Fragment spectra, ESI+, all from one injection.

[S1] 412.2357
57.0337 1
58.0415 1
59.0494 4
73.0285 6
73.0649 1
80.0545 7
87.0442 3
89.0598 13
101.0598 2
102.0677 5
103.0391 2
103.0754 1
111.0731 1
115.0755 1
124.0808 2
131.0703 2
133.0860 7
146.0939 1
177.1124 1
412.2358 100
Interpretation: Small ions: 103.0391 C4H7O3+, 89.0598 C4H9O2+, 87.0442 C4H7O2+, 73.0285 C3H5O2+, 59.0494 C3H7O+. Commonly read as 89.0598 (polyethylene glycol unit), though other structures fit. RT 946 s.

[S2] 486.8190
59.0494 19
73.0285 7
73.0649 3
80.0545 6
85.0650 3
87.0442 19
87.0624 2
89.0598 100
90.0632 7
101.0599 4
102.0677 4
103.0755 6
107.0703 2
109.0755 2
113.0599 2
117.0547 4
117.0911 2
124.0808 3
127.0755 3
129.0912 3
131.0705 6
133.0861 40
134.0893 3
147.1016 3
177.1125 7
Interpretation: Small ions: 133.0861 C6H13O3+, 131.0705 C6H11O3+, 89.0598 C4H9O2+, 87.0442 C4H7O2+, 73.0285 C3H5O2+, 59.0494 C3H7O+. Commonly read as 133.0861 (polyethylene glycol unit), 89.0598 (polyethylene glycol unit), though other structures fit. RT 946 s.

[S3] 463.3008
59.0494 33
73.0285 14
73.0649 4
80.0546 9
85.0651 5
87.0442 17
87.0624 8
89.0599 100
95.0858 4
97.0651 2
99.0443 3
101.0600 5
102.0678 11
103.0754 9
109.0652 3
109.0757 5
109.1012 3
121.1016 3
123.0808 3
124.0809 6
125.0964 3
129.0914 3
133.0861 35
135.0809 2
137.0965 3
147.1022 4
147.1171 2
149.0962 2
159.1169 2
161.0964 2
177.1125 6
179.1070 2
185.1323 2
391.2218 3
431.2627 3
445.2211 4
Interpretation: Candidate ion formulas, none certain: C22H43N2O8+ (score 0.18, explains 84%). Small ions: 133.0861 C6H13O3+, 101.0600 C5H9O2+, 89.0599 C4H9O2+, 87.0442 C4H7O2+, 73.0285 C3H5O2+, 59.0494 C3H7O+. Commonly read as 133.0861 (polyethylene glycol unit), 89.0599 (polyethylene glycol unit), though other structures fit. RT 965 s.

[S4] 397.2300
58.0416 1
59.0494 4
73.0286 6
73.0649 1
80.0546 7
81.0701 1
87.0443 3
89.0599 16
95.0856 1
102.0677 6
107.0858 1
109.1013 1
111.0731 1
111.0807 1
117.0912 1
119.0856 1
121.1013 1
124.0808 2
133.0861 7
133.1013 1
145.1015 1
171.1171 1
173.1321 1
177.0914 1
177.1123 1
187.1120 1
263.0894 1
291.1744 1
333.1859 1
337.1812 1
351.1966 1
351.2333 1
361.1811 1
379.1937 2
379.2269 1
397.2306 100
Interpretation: Small ions: 173.1321 C13H17+, 171.1171 C13H15+, 145.1015 C11H13+, 133.1013 C10H13+, 133.0861 C6H13O3+, 121.1013 C9H13+, 119.0856 C9H11+, 111.0807 C7H11O+, 109.1013 C8H13+, 107.0858 C8H11+, 95.0856 C7H11+, 89.0599 C4H9O2+, 87.0443 C4H7O2+, 81.0701 C6H9+, 73.0649 C4H9O+, 73.0286 C3H5O2+, 59.0494 C3H7O+. Commonly read as 133.0861 (polyethylene glycol unit), 89.0599 (polyethylene glycol unit), though other structures fit. RT 981 s.

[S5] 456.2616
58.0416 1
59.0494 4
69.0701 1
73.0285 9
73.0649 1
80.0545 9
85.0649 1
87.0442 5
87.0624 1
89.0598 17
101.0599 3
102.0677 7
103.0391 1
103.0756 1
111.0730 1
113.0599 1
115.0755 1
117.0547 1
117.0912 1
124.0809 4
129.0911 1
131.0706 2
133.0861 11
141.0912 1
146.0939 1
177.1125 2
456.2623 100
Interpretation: Small ions: 131.0706 C6H11O3+, 113.0599 C6H9O2+, 103.0391 C4H7O3+, 101.0599 C5H9O2+, 89.0598 C4H9O2+, 87.0442 C4H7O2+, 73.0649 C4H9O+, 73.0285 C3H5O2+, 59.0494 C3H7O+. Commonly read as 89.0598 (polyethylene glycol unit), though other structures fit. RT 953 s.

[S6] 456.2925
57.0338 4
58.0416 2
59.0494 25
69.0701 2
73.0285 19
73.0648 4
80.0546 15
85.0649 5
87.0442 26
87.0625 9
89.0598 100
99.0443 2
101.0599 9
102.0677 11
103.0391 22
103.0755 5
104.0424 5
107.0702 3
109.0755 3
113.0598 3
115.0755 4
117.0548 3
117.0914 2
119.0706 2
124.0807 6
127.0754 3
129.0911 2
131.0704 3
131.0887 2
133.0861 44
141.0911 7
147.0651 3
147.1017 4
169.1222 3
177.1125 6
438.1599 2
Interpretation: Small ions: 133.0861 C6H13O3+, 103.0755 C5H11O2+, 103.0391 C4H7O3+, 101.0599 C5H9O2+, 89.0598 C4H9O2+, 87.0442 C4H7O2+, 73.0285 C3H5O2+, 59.0494 C3H7O+. Commonly read as 133.0861 (polyethylene glycol unit), 89.0598 (polyethylene glycol unit), though other structures fit. RT 946 s.

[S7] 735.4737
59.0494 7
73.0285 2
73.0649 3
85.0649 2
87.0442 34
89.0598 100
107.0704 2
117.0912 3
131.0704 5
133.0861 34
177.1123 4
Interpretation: Best ion formula, uncertain: C34H71O16+. This ion alone may not settle the call. RT 941 s.
Fragment ions: 133.0861 = C6H13O3+; 131.0704 = C6H11O3+; 89.0598 = C4H9O2+; 87.0442 = C4H7O2+; 59.0494 = C3H7O+

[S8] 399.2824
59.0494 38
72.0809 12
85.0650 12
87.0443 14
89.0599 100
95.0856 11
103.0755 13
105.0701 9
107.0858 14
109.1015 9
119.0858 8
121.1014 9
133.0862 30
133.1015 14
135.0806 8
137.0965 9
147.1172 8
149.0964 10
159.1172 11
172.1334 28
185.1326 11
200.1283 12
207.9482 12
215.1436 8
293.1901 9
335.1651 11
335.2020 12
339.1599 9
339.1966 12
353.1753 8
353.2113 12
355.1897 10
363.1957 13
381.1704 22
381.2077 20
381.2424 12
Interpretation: Small ions: 159.1172 C12H15+, 149.0964 C10H13O+, 147.1172 C11H15+, 137.0965 C9H13O+, 133.1015 C10H13+, 133.0862 C6H13O3+, 121.1014 C9H13+, 119.0858 C9H11+, 109.1015 C8H13+, 107.0858 C8H11+, 105.0701 C8H9+, 103.0755 C5H11O2+, 95.0856 C7H11+, 89.0599 C4H9O2+, 87.0443 C4H7O2+, 85.0650 C5H9O+, 72.0809 C4H10N+, 59.0494 C3H7O+. Commonly read as 133.0862 (polyethylene glycol unit), 89.0599 (polyethylene glycol unit), though other structures fit. RT 985 s.

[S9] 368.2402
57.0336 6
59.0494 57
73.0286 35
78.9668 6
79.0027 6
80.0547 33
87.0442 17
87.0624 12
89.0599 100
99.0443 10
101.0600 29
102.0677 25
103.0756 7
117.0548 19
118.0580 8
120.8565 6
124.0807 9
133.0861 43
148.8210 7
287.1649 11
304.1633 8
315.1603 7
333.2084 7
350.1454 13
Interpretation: Small ions: 133.0861 C6H13O3+, 117.0548 C5H9O3+, 103.0756 C5H11O2+, 101.0600 C5H9O2+, 99.0443 C5H7O2+, 89.0599 C4H9O2+, 87.0442 C4H7O2+, 73.0286 C3H5O2+, 59.0494 C3H7O+, 57.0336 C3H5O+. Commonly read as 133.0861 (polyethylene glycol unit), 89.0599 (polyethylene glycol unit), though other structures fit. RT 935 s.

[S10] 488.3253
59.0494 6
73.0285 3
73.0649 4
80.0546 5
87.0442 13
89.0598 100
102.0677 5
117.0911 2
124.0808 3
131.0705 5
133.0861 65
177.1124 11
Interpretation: Best ion formula, uncertain: C25H46NO8+. RT 921 s.
Fragment ions: 177.1124 = C8H17O4+; 133.0861 = C6H13O3+; 131.0705 = C6H11O3+; 89.0598 = C4H9O2+; 87.0442 = C4H7O2+; 73.0649 = C4H9O+; 59.0494 = C3H7O+

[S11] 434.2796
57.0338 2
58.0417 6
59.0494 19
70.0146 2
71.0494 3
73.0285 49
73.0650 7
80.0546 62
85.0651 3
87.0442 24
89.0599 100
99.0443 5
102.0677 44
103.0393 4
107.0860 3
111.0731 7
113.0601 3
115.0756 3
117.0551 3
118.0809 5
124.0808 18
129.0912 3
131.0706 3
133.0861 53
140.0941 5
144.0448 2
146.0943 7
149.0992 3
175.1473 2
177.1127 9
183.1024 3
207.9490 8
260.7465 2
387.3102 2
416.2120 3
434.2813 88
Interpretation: Small ions: 133.0861 C6H13O3+, 99.0443 C5H7O2+, 89.0599 C4H9O2+, 87.0442 C4H7O2+, 73.0650 C4H9O+, 73.0285 C3H5O2+, 59.0494 C3H7O+. Commonly read as 133.0861 (polyethylene glycol unit), 89.0599 (polyethylene glycol unit), though other structures fit. RT 961 s.

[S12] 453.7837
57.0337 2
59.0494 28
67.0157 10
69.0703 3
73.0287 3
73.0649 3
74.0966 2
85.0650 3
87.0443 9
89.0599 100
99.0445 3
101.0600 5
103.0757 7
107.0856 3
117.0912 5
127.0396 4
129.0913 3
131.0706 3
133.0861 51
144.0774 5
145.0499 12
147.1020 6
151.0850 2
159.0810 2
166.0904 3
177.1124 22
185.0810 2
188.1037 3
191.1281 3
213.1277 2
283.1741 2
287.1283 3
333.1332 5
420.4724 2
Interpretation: Small ions: 147.1020 C7H15O3+, 133.0861 C6H13O3+, 103.0757 C5H11O2+, 101.0600 C5H9O2+, 89.0599 C4H9O2+, 87.0443 C4H7O2+, 59.0494 C3H7O+. Commonly read as 133.0861 (polyethylene glycol unit), 89.0599 (polyethylene glycol unit), though other structures fit. RT 946 s.

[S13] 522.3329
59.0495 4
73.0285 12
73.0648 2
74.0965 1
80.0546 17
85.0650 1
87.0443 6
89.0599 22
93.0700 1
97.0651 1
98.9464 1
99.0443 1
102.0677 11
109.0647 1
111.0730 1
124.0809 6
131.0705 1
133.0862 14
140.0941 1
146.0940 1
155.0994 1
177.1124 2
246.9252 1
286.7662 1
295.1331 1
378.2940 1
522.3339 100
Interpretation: Small ions: 133.0862 C6H13O3+, 89.0599 C4H9O2+, 87.0443 C4H7O2+, 73.0285 C3H5O2+, 59.0495 C3H7O+. Commonly read as 133.0862 (polyethylene glycol unit), 89.0599 (polyethylene glycol unit), though other structures fit. RT 970 s.

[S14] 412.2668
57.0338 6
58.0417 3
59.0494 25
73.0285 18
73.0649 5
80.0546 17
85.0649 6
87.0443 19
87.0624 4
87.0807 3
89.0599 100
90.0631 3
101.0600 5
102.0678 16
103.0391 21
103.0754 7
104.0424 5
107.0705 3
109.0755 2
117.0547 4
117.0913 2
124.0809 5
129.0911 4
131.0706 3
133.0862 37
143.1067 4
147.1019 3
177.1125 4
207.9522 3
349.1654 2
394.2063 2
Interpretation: Small ions: 133.0862 C6H13O3+, 103.0391 C4H7O3+, 89.0599 C4H9O2+, 87.0443 C4H7O2+, 85.0649 C5H9O+, 73.0285 C3H5O2+, 59.0494 C3H7O+, 57.0338 C3H5O+. Commonly read as 133.0862 (polyethylene glycol unit), 89.0599 (polyethylene glycol unit), though other structures fit. RT 934 s.

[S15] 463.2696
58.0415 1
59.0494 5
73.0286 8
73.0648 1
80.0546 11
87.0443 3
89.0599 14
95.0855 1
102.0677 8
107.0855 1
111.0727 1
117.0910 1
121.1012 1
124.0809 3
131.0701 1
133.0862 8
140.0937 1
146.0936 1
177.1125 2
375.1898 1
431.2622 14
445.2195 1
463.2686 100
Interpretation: Small ions: 133.0862 C6H13O3+, 89.0599 C4H9O2+, 87.0443 C4H7O2+, 73.0286 C3H5O2+, 59.0494 C3H7O+. Commonly read as 133.0862 (polyethylene glycol unit), 89.0599 (polyethylene glycol unit), though other structures fit. RT 986 s.

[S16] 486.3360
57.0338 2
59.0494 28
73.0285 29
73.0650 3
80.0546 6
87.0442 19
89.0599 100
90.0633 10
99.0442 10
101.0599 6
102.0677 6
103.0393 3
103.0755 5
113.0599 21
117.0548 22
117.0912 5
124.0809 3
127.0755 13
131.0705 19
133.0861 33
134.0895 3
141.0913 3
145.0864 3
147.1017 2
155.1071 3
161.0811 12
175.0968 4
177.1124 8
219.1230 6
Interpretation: Best ion formula, uncertain: C23H49O10+. The selected precursor is its M+1 isotope peak. RT 954 s.

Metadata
Instrument: Q Exactive HF
Study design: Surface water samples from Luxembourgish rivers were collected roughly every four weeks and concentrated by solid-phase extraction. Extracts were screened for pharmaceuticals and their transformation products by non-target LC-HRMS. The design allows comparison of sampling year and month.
Material: river surface water
Setting: river, Luxembourg monitoring
Extract: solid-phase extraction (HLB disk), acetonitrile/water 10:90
Method: LC-HRMS Q Exactive HF, positive mode
Data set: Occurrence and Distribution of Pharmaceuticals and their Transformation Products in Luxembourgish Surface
